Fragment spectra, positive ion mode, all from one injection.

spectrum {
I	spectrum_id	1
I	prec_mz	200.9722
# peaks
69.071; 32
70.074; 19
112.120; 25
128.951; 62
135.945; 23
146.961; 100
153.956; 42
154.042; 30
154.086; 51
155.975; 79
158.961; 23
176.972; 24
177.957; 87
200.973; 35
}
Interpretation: Likely inorganic or metal-containing ion. RT 147 s. Collision energy 30.

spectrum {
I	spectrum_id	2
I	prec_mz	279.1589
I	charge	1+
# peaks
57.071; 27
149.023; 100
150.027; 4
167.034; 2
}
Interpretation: Tentatively Dibutyl phthalate, CCCCOC(=O)c1ccccc1C(=O)OCCCC or a related isomer (C16H22O4, [M+H]+). Likely class: Benzene and substituted derivatives. RT 149 s. Collision energy 30.
Candidates for C16H22O4 [M+H]+, with the chance of each: Dibutyl phthalate, CCCCOC(=O)c1ccccc1C(=O)OCCCC (0.55); Diisobutyl phthalate, CC(C)COC(=O)c1ccccc1C(=O)OCC(C)C (0.11); none of these (0.34)
Peak assignments: 149.023: C8H5O3+ (C8H18O lost); 57.071: C4H9+

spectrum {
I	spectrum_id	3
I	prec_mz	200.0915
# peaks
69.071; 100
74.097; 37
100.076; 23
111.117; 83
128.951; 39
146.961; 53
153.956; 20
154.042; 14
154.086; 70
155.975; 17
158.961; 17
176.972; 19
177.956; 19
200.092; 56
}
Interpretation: Tentative composition C9H14NO4+. The spectrum may be mixed. RT 149 s. Collision energy 30.

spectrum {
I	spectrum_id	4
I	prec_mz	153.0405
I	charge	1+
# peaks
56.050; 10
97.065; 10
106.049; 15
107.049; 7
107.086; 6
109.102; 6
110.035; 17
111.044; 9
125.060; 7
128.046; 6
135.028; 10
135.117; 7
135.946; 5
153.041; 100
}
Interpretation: Tentative composition C5H5N4O2+. This scan alone may not settle the call. RT 148 s. Collision energy 30.

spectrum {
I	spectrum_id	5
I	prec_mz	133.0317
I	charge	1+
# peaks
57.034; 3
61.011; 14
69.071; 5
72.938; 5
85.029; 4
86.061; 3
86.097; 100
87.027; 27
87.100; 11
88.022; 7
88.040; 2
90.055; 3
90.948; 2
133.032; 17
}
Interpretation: Neutral losses: CH2O2 to 87.027. Fragments with one fitting formula: 69.071 C5H9+. RT 148 s. Collision energy 30.

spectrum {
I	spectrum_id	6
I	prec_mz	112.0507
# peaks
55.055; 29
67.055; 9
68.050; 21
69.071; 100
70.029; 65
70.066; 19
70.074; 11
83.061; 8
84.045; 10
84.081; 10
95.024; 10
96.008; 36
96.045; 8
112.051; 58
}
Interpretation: Ion formula C4H6N3O+; adduct and structure open. This scan alone may not settle the call. The spectrum may be mixed. RT 149 s. Collision energy 30.

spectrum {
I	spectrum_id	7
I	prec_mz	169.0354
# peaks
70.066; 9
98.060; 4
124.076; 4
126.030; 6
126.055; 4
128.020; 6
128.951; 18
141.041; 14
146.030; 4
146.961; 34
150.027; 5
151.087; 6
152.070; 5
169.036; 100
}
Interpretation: Likely formula C5H4N4O3 ([M+H]+, ion C5H5N4O3+). The spectrum may be mixed. RT 150 s. Collision energy 30.

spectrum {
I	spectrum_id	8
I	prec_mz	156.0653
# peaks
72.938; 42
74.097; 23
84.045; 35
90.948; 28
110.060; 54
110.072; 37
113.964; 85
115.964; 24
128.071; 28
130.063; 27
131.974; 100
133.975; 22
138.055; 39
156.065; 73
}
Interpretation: Ion formula C7H10NO3+; adduct and structure open. This ion alone may not settle the call. The spectrum may be mixed. RT 147 s. Collision energy 30.

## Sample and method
Source: Mus musculus
Mass spectrometer: Thermo Q Exactive Orbitrap
Sample metadata: strain: C57BL/6; treatment: unilateral ischemia-reperfusion (UIR); time: day 21 after surgery; material: kidney; method: positive mode; chromatography: Reversed phase; ACQUITY UPLC® HSS T3 column
Project: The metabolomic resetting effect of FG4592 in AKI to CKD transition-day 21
